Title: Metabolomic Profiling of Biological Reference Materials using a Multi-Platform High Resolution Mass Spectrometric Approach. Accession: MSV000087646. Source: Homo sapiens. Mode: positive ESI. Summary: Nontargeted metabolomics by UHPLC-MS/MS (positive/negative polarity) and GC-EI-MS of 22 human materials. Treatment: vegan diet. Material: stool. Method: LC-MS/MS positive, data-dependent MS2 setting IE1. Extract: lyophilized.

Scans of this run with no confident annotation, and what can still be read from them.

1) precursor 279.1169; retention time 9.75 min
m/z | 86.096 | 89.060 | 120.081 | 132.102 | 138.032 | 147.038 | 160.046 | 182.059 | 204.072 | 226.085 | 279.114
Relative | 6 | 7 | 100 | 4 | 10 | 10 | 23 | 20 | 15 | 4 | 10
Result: Fragments with one fitting formula: 120.081 C8H10N+, 89.060 C4H9O2+, 86.096 C5H12N+. Formula: undetermined. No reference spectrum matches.

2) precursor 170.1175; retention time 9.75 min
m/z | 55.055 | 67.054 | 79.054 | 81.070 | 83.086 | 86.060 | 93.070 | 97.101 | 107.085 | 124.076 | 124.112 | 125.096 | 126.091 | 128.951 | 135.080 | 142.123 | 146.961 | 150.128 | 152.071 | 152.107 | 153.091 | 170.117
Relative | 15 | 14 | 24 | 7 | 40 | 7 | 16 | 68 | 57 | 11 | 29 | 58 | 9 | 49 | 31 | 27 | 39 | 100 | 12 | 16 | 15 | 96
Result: Composition C9H16NO2+; not identified further.
Peaks: 170.117 C9H16NO2+ (precursor) | 153.091 C9H13O2+ | 152.107 C9H14NO+ | 142.123 C8H16NO+ | 135.080 C9H11O+ | 126.091 C7H12NO+ | 125.096 C8H13O+ | 124.112 C8H14N+ | 124.076 C7H10NO+ | 107.085 C8H11+ | 97.101 C7H13+ | 93.070 C7H9+ | 86.060 C4H8NO+ | 83.086 C6H11+ | 81.070 C6H9+ | 79.054 C6H7+ | 67.054 C5H7+ | 55.055 C4H7+
Candidates for C9H17NO3 [M+H-H2O]+, with the chance of each: 9-amino-9-oxononanoic acid, NC(=O)CCCCCCCC(=O)O: 10% | something else: 90%

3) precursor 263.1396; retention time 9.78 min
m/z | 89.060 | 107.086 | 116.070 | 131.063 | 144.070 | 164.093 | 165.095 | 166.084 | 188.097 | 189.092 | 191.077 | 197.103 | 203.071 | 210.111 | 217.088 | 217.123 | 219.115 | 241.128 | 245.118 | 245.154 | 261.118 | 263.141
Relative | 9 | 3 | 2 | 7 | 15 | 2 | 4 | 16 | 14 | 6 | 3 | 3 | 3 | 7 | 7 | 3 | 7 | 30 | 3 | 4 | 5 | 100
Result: Best ion formula, uncertain: C17H20NaO+. This ion alone may not settle the call.

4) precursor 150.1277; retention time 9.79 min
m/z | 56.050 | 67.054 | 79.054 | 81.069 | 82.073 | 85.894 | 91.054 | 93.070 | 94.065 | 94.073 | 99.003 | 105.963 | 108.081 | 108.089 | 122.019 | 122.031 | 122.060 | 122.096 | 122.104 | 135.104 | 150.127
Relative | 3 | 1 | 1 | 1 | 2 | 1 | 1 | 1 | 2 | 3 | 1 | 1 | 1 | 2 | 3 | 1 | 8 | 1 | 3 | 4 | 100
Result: Composition C10H16N+; not identified further.

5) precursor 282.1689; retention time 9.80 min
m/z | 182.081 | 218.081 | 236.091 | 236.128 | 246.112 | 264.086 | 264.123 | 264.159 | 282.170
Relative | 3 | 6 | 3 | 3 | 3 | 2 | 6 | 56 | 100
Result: Neutral losses: H2O to 264.159. Ranked ion formulas (unconfirmed): C15H24NO4+ (50% of fragment height). Top candidate: [M+H]+ of C15H23NO4. Assuming C15H24NO4+: peaks explained: 264.159 C15H22NO3+, 236.128 C13H18NO3+, 182.081 C9H12NO3+. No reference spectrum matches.

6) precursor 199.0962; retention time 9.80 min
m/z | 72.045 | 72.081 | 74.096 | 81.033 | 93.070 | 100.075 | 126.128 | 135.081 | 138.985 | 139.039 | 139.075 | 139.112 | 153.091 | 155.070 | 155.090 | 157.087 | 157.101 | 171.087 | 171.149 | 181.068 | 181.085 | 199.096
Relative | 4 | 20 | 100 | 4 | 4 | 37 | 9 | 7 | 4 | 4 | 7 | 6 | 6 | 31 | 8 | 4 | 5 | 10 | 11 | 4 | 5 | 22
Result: Best ion formula, uncertain: C10H15O4+. This scan alone may not settle the call.

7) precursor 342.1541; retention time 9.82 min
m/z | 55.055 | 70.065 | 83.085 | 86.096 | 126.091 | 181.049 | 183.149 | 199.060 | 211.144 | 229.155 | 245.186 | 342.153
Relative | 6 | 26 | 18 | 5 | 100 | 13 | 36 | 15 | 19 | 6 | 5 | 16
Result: Best ion formula, uncertain: C16H24NO7+.
Peaks: 342.153 C16H24NO7+ (precursor) | 199.060 C9H11O5+ | 181.049 C9H9O4+ | 126.091 C7H12NO+ | 86.096 C5H12N+ | 83.085 C6H11+ | 70.065 C4H8N+ | 55.055 C4H7+

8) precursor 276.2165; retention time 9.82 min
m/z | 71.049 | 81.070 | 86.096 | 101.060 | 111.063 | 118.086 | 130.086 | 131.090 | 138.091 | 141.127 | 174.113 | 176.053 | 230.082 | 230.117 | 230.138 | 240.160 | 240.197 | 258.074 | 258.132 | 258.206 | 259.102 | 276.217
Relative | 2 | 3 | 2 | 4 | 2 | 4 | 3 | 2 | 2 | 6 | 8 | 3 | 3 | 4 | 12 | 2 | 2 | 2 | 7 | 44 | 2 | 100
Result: Best ion formula, uncertain: C14H30NO4+.
Peaks: 276.217 C14H30NO4+ (precursor) | 258.206 C14H28NO3+ | 174.113 C8H16NO3+ | 141.127 C9H17O+ | 138.091 C8H12NO+ | 130.086 C6H12NO2+ | 118.086 C5H12NO2+ | 101.060 C5H9O2+ | 86.096 C5H12N+ | 81.070 C6H9+ | 71.049 C4H7O+
Candidates for C14H29NO4 [M+H]+, with the chance of each: 2-(hydroxymethyl)-2-octylpiperidine-3,4,5-triol, CCCCCCCCC1(CO)NCC(O)C(O)C1O: 5% | 2-(hydroxymethyl)-1-octylpiperidine-3,4,5-triol, CCCCCCCCN1CC(O)C(O)C(O)C1CO: 4% | CCCCCCCCC(O)C1NC(CO)C(O)C1O: 4% | something else: 87%

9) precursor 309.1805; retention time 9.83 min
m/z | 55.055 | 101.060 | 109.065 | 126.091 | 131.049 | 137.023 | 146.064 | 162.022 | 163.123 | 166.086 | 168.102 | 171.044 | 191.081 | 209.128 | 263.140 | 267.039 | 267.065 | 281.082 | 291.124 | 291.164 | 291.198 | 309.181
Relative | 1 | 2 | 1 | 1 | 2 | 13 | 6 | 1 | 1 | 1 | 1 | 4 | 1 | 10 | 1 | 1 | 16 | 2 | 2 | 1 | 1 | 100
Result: Best ion formula, uncertain: C16H25N2O4+.

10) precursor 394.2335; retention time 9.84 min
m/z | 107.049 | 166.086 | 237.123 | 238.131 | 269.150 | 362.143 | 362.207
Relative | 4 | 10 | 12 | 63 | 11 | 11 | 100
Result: Neutral losses: CH4O to 362.207. Ranked ion formulas (unconfirmed): C20H32N3O5+ (76% of fragment height). Top candidate: [M+H]+ of C20H31N3O5. Assuming C20H32N3O5+: fragments: 362.207 C19H28N3O4+, 269.150 C13H21N2O4+, 237.123 C12H17N2O3+, 166.086 C9H12NO2+. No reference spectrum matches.

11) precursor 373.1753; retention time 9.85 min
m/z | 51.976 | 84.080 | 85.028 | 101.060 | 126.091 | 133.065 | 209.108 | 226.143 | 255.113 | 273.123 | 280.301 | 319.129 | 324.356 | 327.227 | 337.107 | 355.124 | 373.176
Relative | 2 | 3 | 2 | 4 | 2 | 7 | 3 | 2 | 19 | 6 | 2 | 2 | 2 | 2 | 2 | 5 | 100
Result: C20H25N2O5+; most likely C20H24N2O5 as [M+H]+. No structure assigned.
Peaks: 373.176 C20H25N2O5+ (precursor) | 319.129 C16H19N2O5+ | 273.123 C15H17N2O3+ | 255.113 C15H15N2O2+ | 226.143 C12H20NO3+ | 209.108 C14H13N2+ | 133.065 C9H9O+ | 126.091 C7H12NO+ | 101.060 C5H9O2+ | 85.028 C4H5O2+ | 84.080 C5H10N+

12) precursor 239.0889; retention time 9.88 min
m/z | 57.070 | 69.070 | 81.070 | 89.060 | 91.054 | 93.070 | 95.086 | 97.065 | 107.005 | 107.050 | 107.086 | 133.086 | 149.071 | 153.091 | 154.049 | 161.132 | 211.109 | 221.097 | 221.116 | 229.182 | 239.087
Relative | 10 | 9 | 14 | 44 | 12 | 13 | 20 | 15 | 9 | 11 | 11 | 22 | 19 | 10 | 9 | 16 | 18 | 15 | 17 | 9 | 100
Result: Fragments with one fitting formula: 153.091 C9H13O2+, 97.065 C6H9O+, 95.086 C7H11+, 93.070 C7H9+, 89.060 C4H9O2+, 81.070 C6H9+, 69.070 C5H9+, 57.070 C4H9+. Formula: undetermined. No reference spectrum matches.

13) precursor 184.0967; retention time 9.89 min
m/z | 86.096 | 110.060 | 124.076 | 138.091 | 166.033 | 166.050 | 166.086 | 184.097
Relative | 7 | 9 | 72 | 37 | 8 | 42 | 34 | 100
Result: C9H14NO3+; most likely C9H13NO3 as [M+H]+. No structure assigned.
Peaks: 184.097 C9H14NO3+ (precursor) | 166.086 C9H12NO2+ | 138.091 C8H12NO+ | 124.076 C7H10NO+ | 110.060 C6H8NO+ | 86.096 C5H12N+

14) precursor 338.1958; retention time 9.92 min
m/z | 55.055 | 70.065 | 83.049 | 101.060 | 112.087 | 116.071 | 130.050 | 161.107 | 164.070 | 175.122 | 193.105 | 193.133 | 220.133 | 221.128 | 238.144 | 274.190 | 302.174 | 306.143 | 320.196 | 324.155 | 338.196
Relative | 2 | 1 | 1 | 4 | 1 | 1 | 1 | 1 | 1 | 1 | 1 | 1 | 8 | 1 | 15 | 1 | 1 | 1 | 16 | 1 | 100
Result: Fragments with one fitting formula: 101.060 C5H9O2+, 83.049 C5H7O+, 70.065 C4H8N+, 55.055 C4H7+. Formula: undetermined. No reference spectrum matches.

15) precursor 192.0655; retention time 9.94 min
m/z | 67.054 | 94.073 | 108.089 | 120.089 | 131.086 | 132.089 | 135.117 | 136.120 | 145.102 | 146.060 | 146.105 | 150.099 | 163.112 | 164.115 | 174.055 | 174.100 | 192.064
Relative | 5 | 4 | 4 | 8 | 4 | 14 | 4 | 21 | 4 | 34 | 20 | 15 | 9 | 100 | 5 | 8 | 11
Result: C10H10NO3+; most likely C10H9NO3 as [M+H]+. No structure assigned. Some main peaks are unassigned, so the spectrum may be mixed.

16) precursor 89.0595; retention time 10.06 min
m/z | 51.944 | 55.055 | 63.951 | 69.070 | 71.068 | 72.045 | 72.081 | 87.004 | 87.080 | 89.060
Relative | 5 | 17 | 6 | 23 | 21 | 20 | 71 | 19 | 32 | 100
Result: Best ion formula, uncertain: C4H9O2+. Some main peaks are unassigned, so the spectrum may be mixed.

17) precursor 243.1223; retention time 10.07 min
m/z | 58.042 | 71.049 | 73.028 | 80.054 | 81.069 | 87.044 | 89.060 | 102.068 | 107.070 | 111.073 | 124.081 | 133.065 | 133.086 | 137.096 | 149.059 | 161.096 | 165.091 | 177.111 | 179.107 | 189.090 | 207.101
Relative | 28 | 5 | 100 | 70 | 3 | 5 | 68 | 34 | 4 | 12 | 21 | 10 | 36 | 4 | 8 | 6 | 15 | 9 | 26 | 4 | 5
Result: C12H19O5+; most likely C12H18O5 as [M+H]+. No structure assigned. This scan alone may not settle the call.
Peaks: 207.101 C12H15O3+ | 179.107 C11H15O2+ | 177.111 C8H17O4+ | 165.091 C10H13O2+ | 161.096 C11H13O+ | 149.059 C9H9O2+ | 137.096 C9H13O+ | 133.086 C6H13O3+ | 133.065 C9H9O+ | 89.060 C4H9O2+ | 87.044 C4H7O2+ | 73.028 C3H5O2+ | 71.049 C4H7O+
Candidates for C12H18O5 [M+H]+, with the chance of each: OCC(O)COCC(O)COc1ccccc1 (in silico): 10% | something else: 90%

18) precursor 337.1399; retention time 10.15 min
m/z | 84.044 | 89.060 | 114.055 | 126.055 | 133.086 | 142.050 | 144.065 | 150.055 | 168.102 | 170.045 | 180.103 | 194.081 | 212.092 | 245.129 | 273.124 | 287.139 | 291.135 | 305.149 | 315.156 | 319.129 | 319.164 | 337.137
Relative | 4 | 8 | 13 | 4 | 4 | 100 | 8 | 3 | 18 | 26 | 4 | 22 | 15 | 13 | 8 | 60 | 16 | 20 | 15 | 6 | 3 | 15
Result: Best ion formula, uncertain: C16H21N2O6+. This ion alone may not settle the call.
Peaks: 337.137 C16H21N2O6+ (precursor) | 319.129 C16H19N2O5+ | 291.135 C15H19N2O4+ | 245.129 C14H17N2O2+ | 212.092 C10H14NO4+ | 194.081 C10H12NO3+ | 170.045 C7H8NO4+ | 168.102 C9H14NO2+ | 144.065 C6H10NO3+ | 142.050 C6H8NO3+ | 114.055 C5H8NO2+ | 89.060 C4H9O2+ | 84.044 C4H6NO+

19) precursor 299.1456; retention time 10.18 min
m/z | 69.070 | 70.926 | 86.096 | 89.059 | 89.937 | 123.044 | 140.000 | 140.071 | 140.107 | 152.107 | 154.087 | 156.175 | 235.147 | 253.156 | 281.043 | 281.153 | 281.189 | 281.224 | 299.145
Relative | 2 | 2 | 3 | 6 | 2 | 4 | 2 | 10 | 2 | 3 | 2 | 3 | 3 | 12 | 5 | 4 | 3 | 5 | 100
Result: Fragments with one fitting formula: 152.107 C9H14NO+, 89.059 C4H9O2+, 86.096 C5H12N+, 69.070 C5H9+. Formula: undetermined. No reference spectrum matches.

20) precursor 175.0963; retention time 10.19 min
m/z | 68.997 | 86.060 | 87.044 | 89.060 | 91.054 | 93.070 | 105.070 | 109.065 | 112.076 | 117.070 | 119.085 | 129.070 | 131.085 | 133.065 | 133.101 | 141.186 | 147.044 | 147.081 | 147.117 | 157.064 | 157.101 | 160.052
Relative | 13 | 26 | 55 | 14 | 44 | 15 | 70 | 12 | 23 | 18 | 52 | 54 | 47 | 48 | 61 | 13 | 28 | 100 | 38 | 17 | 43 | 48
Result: Composition C8H15O4+; not identified further. This ion alone may not settle the call.

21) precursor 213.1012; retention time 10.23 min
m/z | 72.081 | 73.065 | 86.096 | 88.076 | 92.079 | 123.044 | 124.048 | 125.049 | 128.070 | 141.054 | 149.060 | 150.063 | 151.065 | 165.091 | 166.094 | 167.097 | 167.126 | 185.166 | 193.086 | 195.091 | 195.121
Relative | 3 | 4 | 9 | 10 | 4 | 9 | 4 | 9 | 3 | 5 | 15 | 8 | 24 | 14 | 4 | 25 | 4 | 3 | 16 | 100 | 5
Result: Neutral losses: H2O to 195.091, CH2O2 to 167.097. Ranked ion formulas (unconfirmed): C5H17N4O3S+ (51% of fragment height). Top candidate: [M+H]+ of C5H16N4O3S. Assuming C5H17N4O3S+: main product ions: 195.091 C5H15N4O2S+, 167.097 C4H15N4OS+, 88.076 C4H10NO+. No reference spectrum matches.

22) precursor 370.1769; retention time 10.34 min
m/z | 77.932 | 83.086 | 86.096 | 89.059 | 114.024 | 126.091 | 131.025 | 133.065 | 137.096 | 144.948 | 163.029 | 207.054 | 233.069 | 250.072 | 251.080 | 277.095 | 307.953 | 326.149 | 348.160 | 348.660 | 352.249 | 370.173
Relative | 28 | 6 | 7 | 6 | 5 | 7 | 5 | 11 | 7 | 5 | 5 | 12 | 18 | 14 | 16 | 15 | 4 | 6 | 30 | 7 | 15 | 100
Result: Fragments with one fitting formula: 137.096 C9H13O+, 126.091 C7H12NO+, 89.059 C4H9O2+, 86.096 C5H12N+, 83.086 C6H11+. Formula: undetermined. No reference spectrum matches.
